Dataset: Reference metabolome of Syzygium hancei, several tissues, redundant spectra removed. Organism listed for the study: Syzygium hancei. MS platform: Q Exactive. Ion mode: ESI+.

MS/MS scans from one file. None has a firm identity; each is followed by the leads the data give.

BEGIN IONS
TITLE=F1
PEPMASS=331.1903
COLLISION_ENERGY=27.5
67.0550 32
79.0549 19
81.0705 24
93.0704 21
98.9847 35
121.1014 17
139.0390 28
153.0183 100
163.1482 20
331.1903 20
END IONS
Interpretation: C20H27O4+; most likely C20H26O4 as [M+H]+. No structure assigned. Confidence 0.83.
Fragment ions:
  67.0550 C5H7+
  79.0549 C6H7+
  81.0705 C6H9+
  93.0704 C7H9+
  121.1014 C9H13+
  139.0390 C7H7O3+
  153.0183 C7H5O4+
  163.1482 C12H19+
  331.1903 C20H27O4+ precursor
Candidates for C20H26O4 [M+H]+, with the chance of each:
  CCC=CCC=CCC=CCCCC(=O)c1c(O)cc(O)cc1O (in silico) (0.20)
  not listed (0.80)

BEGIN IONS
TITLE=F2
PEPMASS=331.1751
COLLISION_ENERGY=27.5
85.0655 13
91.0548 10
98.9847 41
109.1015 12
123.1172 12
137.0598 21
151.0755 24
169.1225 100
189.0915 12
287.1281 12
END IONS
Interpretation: C16H27O7+; most likely C16H26O7 as [M+H]+. No structure assigned. Confidence 0.76.
Fragment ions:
  85.0655 C5H9O+
  91.0548 C7H7+
  109.1015 C8H13+
  123.1172 C9H15+
  137.0598 C8H9O2+
  151.0755 C9H11O2+
  169.1225 C10H17O2+

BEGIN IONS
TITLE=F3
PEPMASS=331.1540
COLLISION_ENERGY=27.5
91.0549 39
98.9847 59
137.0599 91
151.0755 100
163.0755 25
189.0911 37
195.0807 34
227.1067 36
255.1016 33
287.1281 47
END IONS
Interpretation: C19H23O5+; most likely C19H22O5 as [M+H]+. No structure assigned. Confidence 0.86.
Fragment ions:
  91.0549 C7H7+
  137.0599 C8H9O2+
  151.0755 C9H11O2+
  163.0755 C10H11O2+
  189.0911 C12H13O2+
  195.0807 C14H11O+
  227.1067 C15H15O2+
  255.1016 C16H15O3+ loss of C3H8O2
  287.1281 C17H19O4+ loss of C2H4O

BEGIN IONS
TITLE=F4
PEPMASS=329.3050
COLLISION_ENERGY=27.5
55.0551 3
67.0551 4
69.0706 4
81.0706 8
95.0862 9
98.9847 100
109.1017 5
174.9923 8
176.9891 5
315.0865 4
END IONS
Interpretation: C20H41O3+; most likely C20H40O3 as [M+H]+. No structure assigned. Some main peaks are unassigned, so the spectrum may be mixed.

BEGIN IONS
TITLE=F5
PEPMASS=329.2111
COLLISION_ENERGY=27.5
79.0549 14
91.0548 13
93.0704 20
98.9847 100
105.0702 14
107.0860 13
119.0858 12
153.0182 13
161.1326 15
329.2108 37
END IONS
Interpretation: The ion is C21H29O3+. Confidence 0.99.
Fragment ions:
  79.0549 C6H7+
  91.0548 C7H7+
  93.0704 C7H9+
  105.0702 C8H9+
  107.0860 C8H11+
  119.0858 C9H11+
  161.1326 C12H17+
  329.2108 C21H29O3+ precursor

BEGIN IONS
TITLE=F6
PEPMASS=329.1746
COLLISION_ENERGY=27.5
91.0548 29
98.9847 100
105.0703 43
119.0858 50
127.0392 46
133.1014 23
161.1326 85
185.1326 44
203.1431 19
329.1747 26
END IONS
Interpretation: The ion is C20H25O4+. Confidence 0.98.
Fragment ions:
  91.0548 C7H7+
  105.0703 C8H9+
  119.0858 C9H11+
  127.0392 C6H7O3+
  133.1014 C10H13+
  161.1326 C12H17+
  185.1326 C14H17+
  203.1431 C14H19O+
  329.1747 C20H25O4+ precursor

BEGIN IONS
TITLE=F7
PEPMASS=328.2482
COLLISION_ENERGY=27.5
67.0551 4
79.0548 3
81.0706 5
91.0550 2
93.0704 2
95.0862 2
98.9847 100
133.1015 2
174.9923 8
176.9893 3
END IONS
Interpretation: C18H34NO4+; most likely C18H30O4 as [M+NH4]+. No structure assigned. Some main peaks are unassigned, so the spectrum may be mixed.

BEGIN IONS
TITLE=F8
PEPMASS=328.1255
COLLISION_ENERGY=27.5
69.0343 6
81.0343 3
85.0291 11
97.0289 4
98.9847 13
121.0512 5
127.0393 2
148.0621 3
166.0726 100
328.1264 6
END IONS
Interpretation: Tentative composition C12H18N5O6+. Confidence 0.65.
Fragment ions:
  69.0343 C4H5O+
  85.0291 C4H5O2+
  97.0289 C5H5O2+
  121.0512 C5H5N4+
  166.0726 C6H8N5O+
  328.1264 C12H18N5O6+ precursor

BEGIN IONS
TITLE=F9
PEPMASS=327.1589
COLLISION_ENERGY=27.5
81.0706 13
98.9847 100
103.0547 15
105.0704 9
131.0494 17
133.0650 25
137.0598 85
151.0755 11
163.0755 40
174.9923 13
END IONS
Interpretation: The ion is C20H23O4+. Confidence 1.00.
Fragment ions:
  81.0706 C6H9+
  103.0547 C8H7+
  105.0704 C8H9+
  131.0494 C9H7O+
  133.0650 C9H9O+
  137.0598 C8H9O2+
  151.0755 C9H11O2+
  163.0755 C10H11O2+
Candidates, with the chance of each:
  Secoisolariciresinol, COc1cc(CC(CO)C(CO)Cc2ccc(O)c(OC)c2)ccc1O as [M+H-2H2O]+ (0.30)
  CC=Cc1cc(OC)c2c(c1)C(C)C(c1ccc(O)c(OC)c1)O2 as [M+H]+ (0.05)
  not listed (0.65)

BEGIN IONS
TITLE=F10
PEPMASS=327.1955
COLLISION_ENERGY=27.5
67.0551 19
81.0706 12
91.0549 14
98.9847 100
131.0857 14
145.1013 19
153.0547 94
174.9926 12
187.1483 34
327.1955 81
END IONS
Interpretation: Tentative composition C21H27O3+. Confidence 0.82.
Fragment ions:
  67.0551 C5H7+
  81.0706 C6H9+
  91.0549 C7H7+
  131.0857 C10H11+
  145.1013 C11H13+
  153.0547 C8H9O3+
  187.1483 C14H19+
  327.1955 C21H27O3+ precursor

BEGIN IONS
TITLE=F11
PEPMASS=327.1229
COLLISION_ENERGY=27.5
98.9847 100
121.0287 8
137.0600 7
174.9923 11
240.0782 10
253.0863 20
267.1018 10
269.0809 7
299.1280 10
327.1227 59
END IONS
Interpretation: The ion is C19H19O5+. Some main peaks are unassigned, so the spectrum may be mixed.

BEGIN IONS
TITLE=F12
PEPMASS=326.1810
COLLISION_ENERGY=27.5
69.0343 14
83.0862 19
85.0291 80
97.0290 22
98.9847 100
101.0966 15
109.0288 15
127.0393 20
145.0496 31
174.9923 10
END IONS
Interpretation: C13H28NO8+; most likely C13H24O8 as [M+NH4]+. No structure assigned. Confidence 0.97.
Fragment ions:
  69.0343 C4H5O+
  83.0862 C6H11+
  85.0291 C4H5O2+
  97.0290 C5H5O2+
  101.0966 C6H13O+
  109.0288 C6H5O2+
  127.0393 C6H7O3+
  145.0496 C6H9O4+

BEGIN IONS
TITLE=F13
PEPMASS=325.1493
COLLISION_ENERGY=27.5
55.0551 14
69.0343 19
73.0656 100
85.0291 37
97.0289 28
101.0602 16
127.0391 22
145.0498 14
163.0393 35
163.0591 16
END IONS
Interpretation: C13H25O9+; most likely C13H24O9 as [M+H]+. No structure assigned. Confidence 0.79.
Fragment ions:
  55.0551 C4H7+
  69.0343 C4H5O+
  73.0656 C4H9O+
  85.0291 C4H5O2+
  97.0289 C5H5O2+
  101.0602 C5H9O2+
  127.0391 C6H7O3+
  145.0498 C6H9O4+
  163.0393 C9H7O3+

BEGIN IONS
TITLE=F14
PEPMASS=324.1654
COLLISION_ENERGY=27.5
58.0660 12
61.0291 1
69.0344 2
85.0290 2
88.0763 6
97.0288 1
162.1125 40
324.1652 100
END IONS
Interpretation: C13H26NO8+; most likely C13H25NO8 as [M+H]+. No structure assigned. Confidence 0.81.
Fragment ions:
  58.0660 C3H8N+
  69.0344 C4H5O+
  85.0290 C4H5O2+
  88.0763 C4H10NO+
  162.1125 C7H16NO3+
  324.1652 C13H26NO8+ precursor

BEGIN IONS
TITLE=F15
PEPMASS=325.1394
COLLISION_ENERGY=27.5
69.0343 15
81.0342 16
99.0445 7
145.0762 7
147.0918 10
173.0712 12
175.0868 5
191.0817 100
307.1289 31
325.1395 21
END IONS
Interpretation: Likely Quinoxalinedione + 2Methyl +, Cc1cc2[nH]c(=O)c(=O)n(CC(O)C(O)C(O)CO)c2cc1C (C15H20N2O6, [M+H]+). Likely class: Diazanaphthalenes. Confidence 0.84.
Fragment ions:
  69.0343 C4H5O+
  81.0342 C5H5O+
  99.0445 C5H7O2+
  145.0762 C9H9N2+
  147.0918 C9H11N2+
  173.0712 C10H9N2O+
  175.0868 C10H11N2O+
  191.0817 C10H11N2O2+ from *n1c(=O)c(=O)[nH]c2cc(C)c(C)cc21
  307.1289 C15H19N2O5+ loss of H2O
  325.1395 C15H21N2O6+ precursor
Candidates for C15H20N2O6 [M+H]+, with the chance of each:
  Quinoxalinedione + 2Methyl +, Cc1cc2[nH]c(=O)c(=O)n(CC(O)C(O)C(O)CO)c2cc1C (0.84)
  not listed (0.16)

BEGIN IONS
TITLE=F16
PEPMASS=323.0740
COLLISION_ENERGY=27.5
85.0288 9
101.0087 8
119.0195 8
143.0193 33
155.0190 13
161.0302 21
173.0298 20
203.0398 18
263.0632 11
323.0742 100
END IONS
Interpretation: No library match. Formula: undetermined. Low-mass fragments fit 85.0288 C4H5O2+.

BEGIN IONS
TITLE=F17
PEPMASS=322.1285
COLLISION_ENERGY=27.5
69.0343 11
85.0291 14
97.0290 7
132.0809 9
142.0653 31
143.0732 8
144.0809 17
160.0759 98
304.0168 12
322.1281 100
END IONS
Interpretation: C16H20NO6+; most likely C16H19NO6 as [M+H]+. No structure assigned. Confidence 0.85.
Fragment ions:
  69.0343 C4H5O+
  85.0291 C4H5O2+
  97.0290 C5H5O2+
  132.0809 C9H10N+
  142.0653 C10H8N+
  144.0809 C10H10N+
  160.0759 C10H10NO+
  322.1281 C16H20NO6+ precursor

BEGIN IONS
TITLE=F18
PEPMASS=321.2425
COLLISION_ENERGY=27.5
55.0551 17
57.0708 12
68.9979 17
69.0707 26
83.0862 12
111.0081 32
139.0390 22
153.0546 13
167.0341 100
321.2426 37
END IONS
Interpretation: The ion is C20H33O3+. Confidence 0.99.
Fragment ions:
  55.0551 C4H7+
  57.0708 C4H9+
  68.9979 C3HO2+
  69.0707 C5H9+
  83.0862 C6H11+
  111.0081 C5H3O3+
  139.0390 C7H7O3+
  153.0546 C8H9O3+
  321.2426 C20H33O3+ precursor
Candidates, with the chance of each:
  CCCCCCC=CCCCCCCCc1cc(O)cc(=O)o1 as [M+H]+ (in silico) (0.07)
  4-hydroxy-6-(15-hydroxypentadecyl)-pyran-2-one, O=c1cc(O)cc(CCCCCCCCCCCCCCCO)o1 as [M+H-H2O]+ (0.04)
  not listed (0.89)

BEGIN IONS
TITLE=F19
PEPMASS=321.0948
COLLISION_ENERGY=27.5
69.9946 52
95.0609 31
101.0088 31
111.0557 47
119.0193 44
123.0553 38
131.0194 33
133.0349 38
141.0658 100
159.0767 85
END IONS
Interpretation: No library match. Formula: undetermined. Low-mass fragments fit 159.0767 C6H11N2O3+, 141.0658 C6H9N2O2+, 123.0553 C6H7N2O+, 111.0557 C5H7N2O+, 95.0609 C5H7N2+.

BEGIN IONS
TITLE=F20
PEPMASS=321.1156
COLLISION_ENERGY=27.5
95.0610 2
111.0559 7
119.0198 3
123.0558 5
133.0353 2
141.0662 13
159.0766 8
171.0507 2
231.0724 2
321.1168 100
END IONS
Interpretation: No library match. Formula: undetermined. Low-mass fragments fit 159.0766 C6H11N2O3+, 141.0662 C6H9N2O2+, 123.0558 C6H7N2O+, 111.0559 C5H7N2O+, 95.0610 C5H7N2+.

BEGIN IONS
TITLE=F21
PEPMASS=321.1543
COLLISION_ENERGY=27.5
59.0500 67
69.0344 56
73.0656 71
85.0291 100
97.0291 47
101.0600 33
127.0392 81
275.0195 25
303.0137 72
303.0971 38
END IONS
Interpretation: Tentative composition C14H25O8+. Confidence 0.84.
Fragment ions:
  59.0500 C3H7O+
  69.0344 C4H5O+
  73.0656 C4H9O+
  85.0291 C4H5O2+
  97.0291 C5H5O2+
  101.0600 C5H9O2+
  127.0392 C6H7O3+

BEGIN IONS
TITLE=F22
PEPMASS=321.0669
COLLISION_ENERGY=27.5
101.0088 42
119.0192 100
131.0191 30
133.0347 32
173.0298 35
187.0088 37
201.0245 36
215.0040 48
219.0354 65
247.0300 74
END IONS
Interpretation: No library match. Formula: undetermined.

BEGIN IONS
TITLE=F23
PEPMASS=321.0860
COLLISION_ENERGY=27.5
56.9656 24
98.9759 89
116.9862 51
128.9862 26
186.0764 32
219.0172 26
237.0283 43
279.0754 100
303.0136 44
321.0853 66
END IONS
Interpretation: Probably not a sample metabolite as such: calcium adduct ion, CaC11H21O8+. Confidence 0.61.

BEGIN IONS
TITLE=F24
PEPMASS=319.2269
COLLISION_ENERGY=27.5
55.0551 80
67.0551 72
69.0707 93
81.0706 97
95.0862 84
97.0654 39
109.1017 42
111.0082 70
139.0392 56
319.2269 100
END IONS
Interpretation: C20H31O3+; most likely C20H30O3 as [M+H]+. No structure assigned. Confidence 0.83.
Fragment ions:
  55.0551 C4H7+
  67.0551 C5H7+
  69.0707 C5H9+
  81.0706 C6H9+
  95.0862 C7H11+
  97.0654 C6H9O+
  109.1017 C8H13+
  111.0082 C5H3O3+
  139.0392 C7H7O3+
  319.2269 C20H31O3+ precursor

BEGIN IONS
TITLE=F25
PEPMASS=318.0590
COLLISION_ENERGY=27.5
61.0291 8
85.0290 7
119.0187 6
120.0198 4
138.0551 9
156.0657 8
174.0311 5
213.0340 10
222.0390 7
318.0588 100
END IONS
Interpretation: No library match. Formula: undetermined. Low-mass fragments fit 156.0657 C7H10NO3+, 138.0551 C7H8NO2+, 85.0290 C4H5O2+.

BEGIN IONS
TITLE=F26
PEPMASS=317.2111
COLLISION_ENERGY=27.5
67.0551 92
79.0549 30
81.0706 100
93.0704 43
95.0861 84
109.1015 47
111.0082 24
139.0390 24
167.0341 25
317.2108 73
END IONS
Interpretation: C20H29O3+; most likely C20H28O3 as [M+H]+. No structure assigned. Confidence 0.84.
Fragment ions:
  67.0551 C5H7+
  79.0549 C6H7+
  81.0706 C6H9+
  93.0704 C7H9+
  95.0861 C7H11+
  109.1015 C8H13+
  111.0082 C5H3O3+
  139.0390 C7H7O3+
  317.2108 C20H29O3+ precursor
Candidates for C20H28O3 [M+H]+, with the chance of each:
  CC=CC=CCC=CCCCCCCCc1cc(O)cc(=O)o1 (in silico) (0.14)
  not listed (0.86)

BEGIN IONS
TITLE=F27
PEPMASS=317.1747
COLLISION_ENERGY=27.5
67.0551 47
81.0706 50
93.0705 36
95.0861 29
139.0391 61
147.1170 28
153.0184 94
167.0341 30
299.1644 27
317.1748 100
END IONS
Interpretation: C19H25O4+; most likely C19H24O4 as [M+H]+. No structure assigned. Confidence 0.77.
Fragment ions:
  67.0551 C5H7+
  81.0706 C6H9+
  93.0705 C7H9+
  95.0861 C7H11+
  139.0391 C7H7O3+
  147.1170 C11H15+
  153.0184 C7H5O4+
  167.0341 C8H7O4+
  299.1644 C19H23O3+ loss of H2O
  317.1748 C19H25O4+ precursor
Candidates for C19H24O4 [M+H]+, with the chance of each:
  C=CCC=CCC=CCCCCC(=O)c1c(O)cc(O)cc1O (in silico) (0.17)
  not listed (0.83)

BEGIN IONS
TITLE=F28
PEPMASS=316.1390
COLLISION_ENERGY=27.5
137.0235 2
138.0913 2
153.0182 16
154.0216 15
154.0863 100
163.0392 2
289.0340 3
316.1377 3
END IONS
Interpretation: C14H22NO7+; most likely C14H21NO7 as [M+H]+. No structure assigned. Confidence 0.86.
Fragment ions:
  153.0182 C7H5O4+
  154.0863 C8H12NO2+
  316.1377 C14H22NO7+ precursor

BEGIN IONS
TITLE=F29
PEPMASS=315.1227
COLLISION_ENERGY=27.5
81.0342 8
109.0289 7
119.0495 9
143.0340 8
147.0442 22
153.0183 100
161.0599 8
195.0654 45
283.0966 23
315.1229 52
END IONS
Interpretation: Tentative composition C18H19O5+. Confidence 0.63.
Fragment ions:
  81.0342 C5H5O+
  109.0289 C6H5O2+
  119.0495 C8H7O+
  143.0340 C6H7O4+
  147.0442 C9H7O2+
  153.0183 C7H5O4+
  161.0599 C10H9O2+
  195.0654 C10H11O4+
  283.0966 C17H15O4+ loss of CH4O
  315.1229 C18H19O5+ precursor

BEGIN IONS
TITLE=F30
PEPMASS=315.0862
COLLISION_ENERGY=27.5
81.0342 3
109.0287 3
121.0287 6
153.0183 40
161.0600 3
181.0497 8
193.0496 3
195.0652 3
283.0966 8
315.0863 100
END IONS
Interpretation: Tentatively Cc1c(O)c(C)c2oc(-c3ccc(O)cc3)c(O)c(=O)c2c1O or a related isomer (C17H14O6, [M+H]+). Confidence 0.50.
Fragment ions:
  81.0342 C5H5O+
  109.0287 C6H5O2+
  121.0287 C7H5O2+
  153.0183 C7H5O4+
  161.0600 C10H9O2+
  181.0497 C9H9O4+
  193.0496 C10H9O4+
  195.0652 C10H11O4+
  315.0863 C17H15O6+ precursor
Candidates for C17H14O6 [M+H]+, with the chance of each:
  Cc1c(O)c(C)c2oc(-c3ccc(O)cc3)c(O)c(=O)c2c1O (0.29)
  not listed (0.71)

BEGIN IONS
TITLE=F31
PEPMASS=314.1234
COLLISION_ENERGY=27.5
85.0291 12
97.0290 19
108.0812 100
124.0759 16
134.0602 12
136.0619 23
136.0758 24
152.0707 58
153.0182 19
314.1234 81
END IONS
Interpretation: Tentative composition C14H20NO7+. Confidence 0.52.
Fragment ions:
  85.0291 C4H5O2+
  97.0290 C5H5O2+
  108.0812 C7H10N+
  124.0759 C7H10NO+
  134.0602 C8H8NO+
  136.0758 C8H10NO+
  152.0707 C8H10NO2+
  153.0182 C7H5O4+
  314.1234 C14H20NO7+ precursor
Candidates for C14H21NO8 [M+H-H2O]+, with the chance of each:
  Pyridoxine + O-Hex, Cc1ncc(COC2OC(CO)C(O)C(O)C2O)c(CO)c1O (0.09)
  Cc1ncc(COCC2OC(O)C(O)C(O)C2O)c(CO)c1O (0.05)
  not listed (0.86)

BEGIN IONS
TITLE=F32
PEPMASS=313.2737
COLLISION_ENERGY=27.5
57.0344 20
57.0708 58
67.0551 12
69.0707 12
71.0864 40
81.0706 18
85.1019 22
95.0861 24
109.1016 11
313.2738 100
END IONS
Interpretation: Likely the lipid MG 16:0 (C19H38O4, [M+H-H2O]+). Confidence 0.84.
Fragment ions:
  57.0344 C3H5O+
  57.0708 C4H9+
  67.0551 C5H7+
  69.0707 C5H9+
  71.0864 C5H11+
  81.0706 C6H9+
  85.1019 C6H13+
  95.0861 C7H11+
  109.1016 C8H13+
  313.2738 C19H37O3+ precursor

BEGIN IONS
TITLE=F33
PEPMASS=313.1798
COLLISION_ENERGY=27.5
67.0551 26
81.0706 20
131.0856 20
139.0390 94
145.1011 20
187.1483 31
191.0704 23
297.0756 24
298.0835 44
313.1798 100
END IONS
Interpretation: Tentative composition C20H25O3+. Confidence 0.87.
Fragment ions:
  67.0551 C5H7+
  81.0706 C6H9+
  131.0856 C10H11+
  139.0390 C7H7O3+
  145.1011 C11H13+
  187.1483 C14H19+
  191.0704 C11H11O3+
  313.1798 C20H25O3+ precursor

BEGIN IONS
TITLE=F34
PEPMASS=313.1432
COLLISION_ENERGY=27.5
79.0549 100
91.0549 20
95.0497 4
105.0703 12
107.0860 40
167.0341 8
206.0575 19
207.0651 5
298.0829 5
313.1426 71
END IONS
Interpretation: C19H21O4+; most likely C19H20O4 as [M+H]+. No structure assigned. Confidence 0.85.
Fragment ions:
  79.0549 C6H7+
  91.0549 C7H7+
  105.0703 C8H9+
  107.0860 C8H11+
  167.0341 C8H7O4+
  206.0575 C11H10O4+•
  207.0651 C11H11O4+
  313.1426 C19H21O4+ precursor
